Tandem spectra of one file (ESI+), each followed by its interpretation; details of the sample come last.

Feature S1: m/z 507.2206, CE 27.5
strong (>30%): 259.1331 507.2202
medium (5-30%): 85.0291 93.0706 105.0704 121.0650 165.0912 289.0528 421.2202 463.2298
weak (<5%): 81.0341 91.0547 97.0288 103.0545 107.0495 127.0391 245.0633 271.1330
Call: Tentative composition C24H36NaO10+. This spectrum alone may not be enough to confirm it. (p = 0.64).
Peak assignments: 507.2202 C24H36NaO10+ (precursor); 463.2298 C23H36NaO8+ loss of CO2; 421.2202 C21H34NaO7+ loss of C3H2O3; 289.0528 C9H14NaO9+; 271.1330 C17H19O3+; 259.1331 C16H19O3+; 245.0633 C8H14NaO7+; 165.0912 C10H13O2+; 127.0391 C6H7O3+; 121.0650 C8H9O+; 107.0495 C7H7O+; 105.0704 C8H9+; 103.0545 C8H7+; 97.0288 C5H5O2+; 93.0706 C7H9+; 91.0547 C7H7+; 85.0291 C4H5O2+; 81.0341 C5H5O+

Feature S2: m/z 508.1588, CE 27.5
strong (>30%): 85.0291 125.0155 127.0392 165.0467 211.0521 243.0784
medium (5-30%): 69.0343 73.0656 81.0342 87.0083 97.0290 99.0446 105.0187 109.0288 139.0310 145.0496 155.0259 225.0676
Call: Fragments with one fitting formula: 145.0496 C6H9O4+, 127.0392 C6H7O3+, 109.0288 C6H5O2+, 105.0187 C3H5O4+, 99.0446 C5H7O2+, 97.0290 C5H5O2+, 87.0083 C3H3O3+.

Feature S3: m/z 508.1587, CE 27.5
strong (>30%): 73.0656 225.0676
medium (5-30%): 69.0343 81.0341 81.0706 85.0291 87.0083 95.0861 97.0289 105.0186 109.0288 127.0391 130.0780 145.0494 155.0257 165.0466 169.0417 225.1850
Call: Fragments with one fitting formula: 127.0391 C6H7O3+, 109.0288 C6H5O2+, 105.0186 C3H5O4+, 97.0289 C5H5O2+, 95.0861 C7H11+, 87.0083 C3H3O3+, 81.0341 C5H5O+.

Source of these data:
Study organism: Stemona japonica
Acquired on: Q Exactive
Project: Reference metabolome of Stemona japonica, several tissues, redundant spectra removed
